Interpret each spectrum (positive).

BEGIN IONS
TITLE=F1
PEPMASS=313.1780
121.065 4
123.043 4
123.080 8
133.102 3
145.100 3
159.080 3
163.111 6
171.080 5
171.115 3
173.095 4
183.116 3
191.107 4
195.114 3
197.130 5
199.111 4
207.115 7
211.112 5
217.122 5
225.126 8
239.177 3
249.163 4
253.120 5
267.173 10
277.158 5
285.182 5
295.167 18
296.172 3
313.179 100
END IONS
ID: Best ion formula, uncertain: C20H25O3+. This scan alone may not settle the call. Confidence 0.76. RT = 7.0 min.
Assigned peaks: 313.179 C20H25O3+ (precursor) | 295.167 C20H23O2+ (H2O lost) | 285.182 C19H25O2+ (CO lost) | 277.158 C20H21O+ (2 H2O lost) | 267.173 C19H23O+ (CH2O2 lost) | 253.120 C17H17O2+ (C3H8O lost) | 249.163 C19H21+ (CH2O2 + H2O lost) | 239.177 C18H23+ (C2H2O3 lost) | 225.126 C16H17O+ (C4H8O2 lost) | 217.122 C14H17O2+ (C6H8O lost) | 211.112 C15H15O+ (C5H10O2 lost) | 207.115 C16H15+ (C4H10O3 lost) | 199.111 C14H15O+ (C6H10O2 lost) | 197.130 C15H17+ (C5H8O3 lost) | 191.107 C12H15O2+ (C8H10O lost) | 183.116 C14H15+ (C6H10O3 lost) | 173.095 C12H13O+ (C8H12O2 lost) | 171.115 C13H15+ (C7H10O3 lost) | 171.080 C12H11O+ (C8H14O2 lost) | 163.111 C11H15O+ (C9H10O2 lost) | 159.080 C11H11O+ (C9H14O2 lost) | 145.100 C11H13+ (C9H12O3 lost) | 133.102 C10H13+ (C10H12O3 lost) | 123.080 C8H11O+ (C12H14O2 lost) | 123.043 C7H7O2+ (C13H18O lost) | 121.065 C8H9O+ (C12H16O2 lost)

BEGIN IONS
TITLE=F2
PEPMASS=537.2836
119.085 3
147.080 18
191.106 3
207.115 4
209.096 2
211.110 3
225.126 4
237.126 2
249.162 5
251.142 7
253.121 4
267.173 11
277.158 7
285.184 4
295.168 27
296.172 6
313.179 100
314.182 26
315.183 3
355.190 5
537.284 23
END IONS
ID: C32H41O7+; most likely C32H40O7 as [M+H]+. No structure assigned. Confidence 0.78. RT = 6.9 min.
Assigned peaks: 537.284 C32H41O7+ (precursor) | 355.190 C22H27O4+ (C10H14O3 lost) | 313.179 C20H25O3+ | 295.168 C20H23O2+ | 277.158 C20H21O+ | 267.173 C19H23O+ | 253.121 C17H17O2+ | 251.142 C18H19O+ | 249.162 C19H21+ | 225.126 C16H17O+ | 207.115 C16H15+ | 147.080 C10H11O+

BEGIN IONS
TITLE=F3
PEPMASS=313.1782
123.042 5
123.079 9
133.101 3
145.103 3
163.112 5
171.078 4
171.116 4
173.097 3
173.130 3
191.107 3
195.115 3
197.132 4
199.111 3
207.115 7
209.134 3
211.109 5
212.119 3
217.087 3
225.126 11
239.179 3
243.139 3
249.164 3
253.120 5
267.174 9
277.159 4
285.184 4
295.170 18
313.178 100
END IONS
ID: Composition C20H25O3+; not identified further. This scan alone may not settle the call. Confidence 0.93. RT = 6.9 min.
Assigned peaks: 313.178 C20H25O3+ (precursor) | 295.170 C20H23O2+ (H2O lost) | 285.184 C19H25O2+ (CO lost) | 277.159 C20H21O+ (2 H2O lost) | 267.174 C19H23O+ (CH2O2 lost) | 253.120 C17H17O2+ (C3H8O lost) | 249.164 C19H21+ (CH2O2 + H2O lost) | 243.139 C16H19O2+ (C4H6O lost) | 239.179 C18H23+ (C2H2O3 lost) | 225.126 C16H17O+ (C4H8O2 lost) | 217.087 C13H13O3+ (C7H12 lost) | 211.109 C15H15O+ (C5H10O2 lost) | 209.134 C16H17+ (C4H8O3 lost) | 207.115 C16H15+ (C4H10O3 lost) | 199.111 C14H15O+ (C6H10O2 lost) | 197.132 C15H17+ (C5H8O3 lost) | 195.115 C15H15+ (C5H10O3 lost) | 191.107 C12H15O2+ (C8H10O lost) | 173.097 C12H13O+ (C8H12O2 lost) | 171.116 C13H15+ (C7H10O3 lost) | 171.078 C12H11O+ (C8H14O2 lost) | 163.112 C11H15O+ (C9H10O2 lost) | 133.101 C10H13+ (C10H12O3 lost) | 123.079 C8H11O+ (C12H14O2 lost) | 123.042 C7H7O2+ (C13H18O lost)

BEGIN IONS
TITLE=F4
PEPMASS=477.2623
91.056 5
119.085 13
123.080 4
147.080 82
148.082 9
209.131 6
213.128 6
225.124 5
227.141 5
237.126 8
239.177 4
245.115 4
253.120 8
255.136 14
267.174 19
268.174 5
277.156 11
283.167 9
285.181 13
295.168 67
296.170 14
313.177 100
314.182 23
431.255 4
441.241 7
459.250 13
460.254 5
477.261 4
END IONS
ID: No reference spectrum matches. Formula candidates: C25H37N2O7+ (score 0.29, explains 97%); C22H41N2O7S+ (score 0.09, explains 100%). Precursor loses H2O to 459.250. RT = 7.0 min

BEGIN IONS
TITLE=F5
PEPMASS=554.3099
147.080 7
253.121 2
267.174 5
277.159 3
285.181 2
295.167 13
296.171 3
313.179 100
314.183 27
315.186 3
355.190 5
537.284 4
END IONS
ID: C32H44NO7+; most likely C32H40O7 as [M+NH4]+. No structure assigned. Confidence 0.79. RT = 6.9 min.
Assigned peaks: 537.284 C32H41O7+ (NH3 lost) | 355.190 C22H27O4+ (C10H17NO3 lost) | 313.179 C20H25O3+ | 295.167 C20H23O2+ | 267.174 C19H23O+ | 147.080 C10H11O+

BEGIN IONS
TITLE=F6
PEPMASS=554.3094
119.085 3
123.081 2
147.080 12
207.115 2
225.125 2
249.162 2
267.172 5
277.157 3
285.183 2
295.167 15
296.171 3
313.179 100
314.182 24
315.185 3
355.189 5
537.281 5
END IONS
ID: C32H44NO7+; most likely C32H40O7 as [M+NH4]+. No structure assigned. Confidence 0.79. RT = 7.0 min.
Assigned peaks: 537.281 C32H41O7+ (NH3 lost) | 355.189 C22H27O4+ (C10H17NO3 lost) | 313.179 C20H25O3+ | 295.167 C20H23O2+ | 267.172 C19H23O+ | 147.080 C10H11O+

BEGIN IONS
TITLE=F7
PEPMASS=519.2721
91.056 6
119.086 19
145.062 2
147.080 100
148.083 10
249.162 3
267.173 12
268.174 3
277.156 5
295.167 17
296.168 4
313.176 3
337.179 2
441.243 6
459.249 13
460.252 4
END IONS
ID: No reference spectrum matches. Formula candidates: C27H39N2O8+ (score 0.14, explains 97%). Precursor loses C2H4O2 to 459.249. RT = 7.0 min

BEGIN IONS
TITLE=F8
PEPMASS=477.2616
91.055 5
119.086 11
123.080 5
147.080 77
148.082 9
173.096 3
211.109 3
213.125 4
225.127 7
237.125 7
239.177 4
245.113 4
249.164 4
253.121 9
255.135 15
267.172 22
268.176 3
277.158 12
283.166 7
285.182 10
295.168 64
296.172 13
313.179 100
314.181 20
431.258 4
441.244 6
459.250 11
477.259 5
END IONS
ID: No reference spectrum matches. Formula candidates: C23H42O8P+ (score 0.70, explains 96%); C22H41N2O7S+ (score 0.10, explains 100%). The first would be C23H41O8P as [M+H]+. Assuming C23H42O8P+: peaks explained: 459.250 C23H40O7P+, 285.182 C12H30O5P+, 283.166 C12H28O5P+, 277.158 C13H26O4P+, 267.172 C12H28O4P+, 249.164 C19H21+, 147.080 C10H11O+, 123.080 C8H11O+, 119.086 C9H11+, 91.055 C7H7+. Precursor loses H2O to 459.250. RT = 7.1 min

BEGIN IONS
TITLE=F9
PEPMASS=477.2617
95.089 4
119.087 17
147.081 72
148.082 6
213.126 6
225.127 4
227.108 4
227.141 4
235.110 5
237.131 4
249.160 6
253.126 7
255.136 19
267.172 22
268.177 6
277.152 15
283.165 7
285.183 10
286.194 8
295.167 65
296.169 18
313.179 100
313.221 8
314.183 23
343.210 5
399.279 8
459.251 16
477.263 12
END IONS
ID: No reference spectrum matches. Formula candidates: C25H37N2O7+ (score 0.16, explains 100%). Precursor loses H2O to 459.251. RT = 6.9 min

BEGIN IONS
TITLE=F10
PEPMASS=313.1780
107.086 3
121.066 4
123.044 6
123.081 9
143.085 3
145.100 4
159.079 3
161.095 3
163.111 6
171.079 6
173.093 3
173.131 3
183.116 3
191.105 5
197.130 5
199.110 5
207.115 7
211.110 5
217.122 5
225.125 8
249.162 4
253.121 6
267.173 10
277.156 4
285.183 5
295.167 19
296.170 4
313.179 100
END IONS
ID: Best ion formula, uncertain: C20H25O3+. This scan alone may not settle the call. Confidence 0.90. RT = 7.0 min.
Assigned peaks: 313.179 C20H25O3+ (precursor) | 295.167 C20H23O2+ (H2O lost) | 285.183 C19H25O2+ (CO lost) | 277.156 C20H21O+ (2 H2O lost) | 267.173 C19H23O+ (CH2O2 lost) | 253.121 C17H17O2+ (C3H8O lost) | 249.162 C19H21+ (CH2O2 + H2O lost) | 225.125 C16H17O+ (C4H8O2 lost) | 217.122 C14H17O2+ (C6H8O lost) | 211.110 C15H15O+ (C5H10O2 lost) | 207.115 C16H15+ (C4H10O3 lost) | 199.110 C14H15O+ (C6H10O2 lost) | 197.130 C15H17+ (C5H8O3 lost) | 191.105 C12H15O2+ (C8H10O lost) | 183.116 C14H15+ (C6H10O3 lost) | 173.131 C13H17+ (C7H8O3 lost) | 171.079 C12H11O+ (C8H14O2 lost) | 163.111 C11H15O+ (C9H10O2 lost) | 161.095 C11H13O+ (C9H12O2 lost) | 159.079 C11H11O+ (C9H14O2 lost) | 145.100 C11H13+ (C9H12O3 lost) | 143.085 C11H11+ (C9H14O3 lost) | 123.081 C8H11O+ (C12H14O2 lost) | 123.044 C7H7O2+ (C13H18O lost) | 121.066 C8H9O+ (C12H16O2 lost) | 107.086 C8H11+

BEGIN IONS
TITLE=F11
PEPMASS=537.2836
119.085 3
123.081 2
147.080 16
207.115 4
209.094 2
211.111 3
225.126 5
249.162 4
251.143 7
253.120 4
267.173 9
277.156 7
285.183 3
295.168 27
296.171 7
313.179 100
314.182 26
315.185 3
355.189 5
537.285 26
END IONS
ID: C32H41O7+; most likely C32H40O7 as [M+H]+. No structure assigned. Confidence 0.78. RT = 6.9 min.
Assigned peaks: 537.285 C32H41O7+ (precursor) | 355.189 C22H27O4+ (C10H14O3 lost) | 313.179 C20H25O3+ | 295.168 C20H23O2+ | 277.156 C20H21O+ | 267.173 C19H23O+ | 251.143 C18H19O+ | 249.162 C19H21+ | 225.126 C16H17O+ | 147.080 C10H11O+

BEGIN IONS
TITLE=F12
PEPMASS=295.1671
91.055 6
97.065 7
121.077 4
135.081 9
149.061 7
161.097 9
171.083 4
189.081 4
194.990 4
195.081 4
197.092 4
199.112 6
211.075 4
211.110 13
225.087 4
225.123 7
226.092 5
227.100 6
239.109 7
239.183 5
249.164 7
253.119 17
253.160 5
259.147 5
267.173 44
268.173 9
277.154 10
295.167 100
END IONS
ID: Composition C20H23O2+; not identified further. This scan alone may not settle the call. Confidence 0.94. RT = 6.9 min.
Chance of each structure for C20H22O2 [M+H]+: Norgestrienone, C#CC1(O)CCC2C3CCC4=CC(=O)CCC4=C3C=CC21C 20% | something else 80%
Assigned peaks: 295.167 C20H23O2+ (precursor) | 267.173 C19H23O+ (CO lost) | 259.147 C20H19+ (2 H2O lost) | 253.160 C18H21O+ (C2H2O lost) | 249.164 C19H21+ (CH2O2 lost) | 211.110 C15H15O+ (C5H8O lost) | 211.075 C14H11O2+ (C6H12 lost) | 199.112 C14H15O+ (C6H8O lost) | 195.081 C14H11O+ (C6H12O lost) | 161.097 C11H13O+ (C9H10O lost) | 149.061 C9H9O2+ (C11H14 lost) | 135.081 C9H11O+ (C11H12O lost) | 97.065 C6H9O+ (C14H14O lost) | 91.055 C7H7+

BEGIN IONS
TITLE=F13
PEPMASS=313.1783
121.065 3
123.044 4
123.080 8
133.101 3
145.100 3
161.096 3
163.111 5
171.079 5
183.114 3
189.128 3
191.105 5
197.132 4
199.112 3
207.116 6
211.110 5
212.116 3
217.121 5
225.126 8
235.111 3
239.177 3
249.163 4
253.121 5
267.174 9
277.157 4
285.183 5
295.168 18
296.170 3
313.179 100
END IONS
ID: Best ion formula, uncertain: C20H25O3+. This scan alone may not settle the call. Confidence 0.84. RT = 6.9 min.
Assigned peaks: 313.179 C20H25O3+ (precursor) | 295.168 C20H23O2+ (H2O lost) | 285.183 C19H25O2+ (CO lost) | 277.157 C20H21O+ (2 H2O lost) | 267.174 C19H23O+ (CH2O2 lost) | 253.121 C17H17O2+ (C3H8O lost) | 249.163 C19H21+ (CH2O2 + H2O lost) | 239.177 C18H23+ (C2H2O3 lost) | 235.111 C17H15O+ (C3H10O2 lost) | 225.126 C16H17O+ (C4H8O2 lost) | 217.121 C14H17O2+ (C6H8O lost) | 211.110 C15H15O+ (C5H10O2 lost) | 207.116 C16H15+ (C4H10O3 lost) | 199.112 C14H15O+ (C6H10O2 lost) | 197.132 C15H17+ (C5H8O3 lost) | 191.105 C12H15O2+ (C8H10O lost) | 189.128 C13H17O+ (C7H8O2 lost) | 171.079 C12H11O+ (C8H14O2 lost) | 163.111 C11H15O+ (C9H10O2 lost) | 161.096 C11H13O+ (C9H12O2 lost) | 145.100 C11H13+ (C9H12O3 lost) | 133.101 C10H13+ (C10H12O3 lost) | 123.080 C8H11O+ (C12H14O2 lost) | 123.044 C7H7O2+ (C13H18O lost) | 121.065 C8H9O+ (C12H16O2 lost)

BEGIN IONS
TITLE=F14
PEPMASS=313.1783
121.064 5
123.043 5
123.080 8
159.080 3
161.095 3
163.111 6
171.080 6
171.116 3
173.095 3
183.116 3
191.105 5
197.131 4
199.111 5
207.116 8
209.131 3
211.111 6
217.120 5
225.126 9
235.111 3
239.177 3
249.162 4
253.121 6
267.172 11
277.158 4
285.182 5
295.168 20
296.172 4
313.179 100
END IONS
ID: Composition C20H25O3+; not identified further. This scan alone may not settle the call. Confidence 0.92. RT = 7.0 min.
Assigned peaks: 313.179 C20H25O3+ (precursor) | 295.168 C20H23O2+ (H2O lost) | 285.182 C19H25O2+ (CO lost) | 277.158 C20H21O+ (2 H2O lost) | 267.172 C19H23O+ (CH2O2 lost) | 253.121 C17H17O2+ (C3H8O lost) | 249.162 C19H21+ (CH2O2 + H2O lost) | 239.177 C18H23+ (C2H2O3 lost) | 235.111 C17H15O+ (C3H10O2 lost) | 225.126 C16H17O+ (C4H8O2 lost) | 217.120 C14H17O2+ (C6H8O lost) | 211.111 C15H15O+ (C5H10O2 lost) | 209.131 C16H17+ (C4H8O3 lost) | 207.116 C16H15+ (C4H10O3 lost) | 199.111 C14H15O+ (C6H10O2 lost) | 197.131 C15H17+ (C5H8O3 lost) | 191.105 C12H15O2+ (C8H10O lost) | 183.116 C14H15+ (C6H10O3 lost) | 173.095 C12H13O+ (C8H12O2 lost) | 171.116 C13H15+ (C7H10O3 lost) | 171.080 C12H11O+ (C8H14O2 lost) | 163.111 C11H15O+ (C9H10O2 lost) | 161.095 C11H13O+ (C9H12O2 lost) | 159.080 C11H11O+ (C9H14O2 lost) | 123.080 C8H11O+ (C12H14O2 lost) | 123.043 C7H7O2+ (C13H18O lost) | 121.064 C8H9O+ (C12H16O2 lost)

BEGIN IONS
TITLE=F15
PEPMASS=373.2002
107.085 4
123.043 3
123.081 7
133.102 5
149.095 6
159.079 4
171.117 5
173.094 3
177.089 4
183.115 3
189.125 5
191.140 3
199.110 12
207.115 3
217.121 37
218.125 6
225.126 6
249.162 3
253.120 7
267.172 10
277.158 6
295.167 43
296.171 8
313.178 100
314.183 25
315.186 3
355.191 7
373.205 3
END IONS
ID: C22H29O5+; most likely C22H28O5 as [M+H]+. No structure assigned. Confidence 0.83. RT = 7.1 min.
Assigned peaks: 355.191 C22H27O4+ (H2O lost) | 313.178 C20H25O3+ (C2H4O2 lost) | 295.167 C20H23O2+ (C2H6O3 lost) | 277.158 C20H21O+ (C2H8O4 lost) | 267.172 C19H23O+ (C3H6O4 lost) | 253.120 C17H17O2+ (C5H12O3 lost) | 225.126 C16H17O+ (C6H12O4 lost) | 217.121 C14H17O2+ (C8H12O3 lost) | 199.110 C14H15O+ (C8H14O4 lost) | 189.125 C13H17O+ (C9H12O4 lost) | 177.089 C11H13O2+ (C11H16O3 lost) | 171.117 C13H15+ | 159.079 C11H11O+ | 149.095 C10H13O+ | 133.102 C10H13+ | 123.081 C8H11O+

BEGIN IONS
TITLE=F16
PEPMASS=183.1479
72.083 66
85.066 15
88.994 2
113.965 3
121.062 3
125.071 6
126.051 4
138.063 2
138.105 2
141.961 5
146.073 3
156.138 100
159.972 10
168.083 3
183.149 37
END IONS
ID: C10H19N2O+; most likely C10H18N2O as [M+H]+. No structure assigned. This scan alone may not settle the call. Confidence 0.92. RT = 7.1 min.
Chance of each structure: N-(1-cyano-2-methylpropyl)-3-methylbutanamide, CC(C)CC(=O)NC(C#N)C(C)C as [M+H]+ 7% | Valrocemide, CCCC(CCC)C(=O)NCC(N)=O as [M+H-H2O]+ 4% | N-(1-cyano-2-methylpropyl)-2,2-dimethylpropanamide, CC(C)C(C#N)NC(=O)C(C)(C)C as [M+H]+ 3% | something else 86%
Assigned peaks: 183.149 C10H19N2O+ (precursor) | 156.138 C9H18NO+ (HCN lost) | 125.071 C6H9N2O+ (C4H10 lost) | 85.066 C5H9O+ (C5H10N2 lost)

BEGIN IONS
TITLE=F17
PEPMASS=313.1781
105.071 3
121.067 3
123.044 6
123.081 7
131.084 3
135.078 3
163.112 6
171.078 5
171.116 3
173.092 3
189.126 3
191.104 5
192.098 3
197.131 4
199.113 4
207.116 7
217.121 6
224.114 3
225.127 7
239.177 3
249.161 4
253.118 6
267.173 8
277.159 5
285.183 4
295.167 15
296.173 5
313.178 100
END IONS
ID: Best ion formula, uncertain: C20H25O3+. This scan alone may not settle the call. Confidence 0.88. RT = 7.0 min.
Assigned peaks: 313.178 C20H25O3+ (precursor) | 295.167 C20H23O2+ (H2O lost) | 285.183 C19H25O2+ (CO lost) | 277.159 C20H21O+ (2 H2O lost) | 267.173 C19H23O+ (CH2O2 lost) | 249.161 C19H21+ (CH2O2 + H2O lost) | 239.177 C18H23+ (C2H2O3 lost) | 225.127 C16H17O+ (C4H8O2 lost) | 217.121 C14H17O2+ (C6H8O lost) | 207.116 C16H15+ (C4H10O3 lost) | 199.113 C14H15O+ (C6H10O2 lost) | 197.131 C15H17+ (C5H8O3 lost) | 189.126 C13H17O+ (C7H8O2 lost) | 171.116 C13H15+ (C7H10O3 lost) | 163.112 C11H15O+ (C9H10O2 lost) | 135.078 C9H11O+ (C11H14O2 lost) | 131.084 C10H11+ (C10H14O3 lost) | 123.081 C8H11O+ (C12H14O2 lost) | 123.044 C7H7O2+ (C13H18O lost) | 105.071 C8H9+

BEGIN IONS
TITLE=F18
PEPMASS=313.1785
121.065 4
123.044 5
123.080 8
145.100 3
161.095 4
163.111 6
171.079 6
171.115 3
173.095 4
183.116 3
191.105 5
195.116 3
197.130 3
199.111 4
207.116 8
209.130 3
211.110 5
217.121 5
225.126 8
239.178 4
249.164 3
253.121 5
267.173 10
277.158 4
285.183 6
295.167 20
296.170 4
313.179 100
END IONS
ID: Composition C20H25O3+; not identified further. This scan alone may not settle the call. Confidence 0.96. RT = 7.1 min.
Assigned peaks: 313.179 C20H25O3+ (precursor) | 295.167 C20H23O2+ (H2O lost) | 285.183 C19H25O2+ (CO lost) | 277.158 C20H21O+ (2 H2O lost) | 267.173 C19H23O+ (CH2O2 lost) | 253.121 C17H17O2+ (C3H8O lost) | 249.164 C19H21+ (CH2O2 + H2O lost) | 239.178 C18H23+ (C2H2O3 lost) | 225.126 C16H17O+ (C4H8O2 lost) | 217.121 C14H17O2+ (C6H8O lost) | 211.110 C15H15O+ (C5H10O2 lost) | 209.130 C16H17+ (C4H8O3 lost) | 207.116 C16H15+ (C4H10O3 lost) | 199.111 C14H15O+ (C6H10O2 lost) | 197.130 C15H17+ (C5H8O3 lost) | 195.116 C15H15+ (C5H10O3 lost) | 191.105 C12H15O2+ (C8H10O lost) | 183.116 C14H15+ (C6H10O3 lost) | 173.095 C12H13O+ (C8H12O2 lost) | 171.115 C13H15+ (C7H10O3 lost) | 171.079 C12H11O+ (C8H14O2 lost) | 163.111 C11H15O+ (C9H10O2 lost) | 161.095 C11H13O+ (C9H12O2 lost) | 145.100 C11H13+ (C9H12O3 lost) | 123.080 C8H11O+ (C12H14O2 lost) | 123.044 C7H7O2+ (C13H18O lost) | 121.065 C8H9O+ (C12H16O2 lost)

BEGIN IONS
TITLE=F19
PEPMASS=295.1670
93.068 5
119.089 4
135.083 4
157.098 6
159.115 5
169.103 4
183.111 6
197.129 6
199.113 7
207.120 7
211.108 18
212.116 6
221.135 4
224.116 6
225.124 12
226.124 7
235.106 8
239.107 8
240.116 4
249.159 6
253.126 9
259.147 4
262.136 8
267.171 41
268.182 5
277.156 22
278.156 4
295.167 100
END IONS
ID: Composition C20H23O2+; not identified further. This scan alone may not settle the call. RT = 7.0 min

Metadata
Source given for the study: eudicotyledons
Acquired on: Maxis II q-TOF
Preparation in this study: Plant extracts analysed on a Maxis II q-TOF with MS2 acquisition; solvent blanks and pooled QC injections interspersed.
Material: main branch
Dataset: Various plant parts
Repository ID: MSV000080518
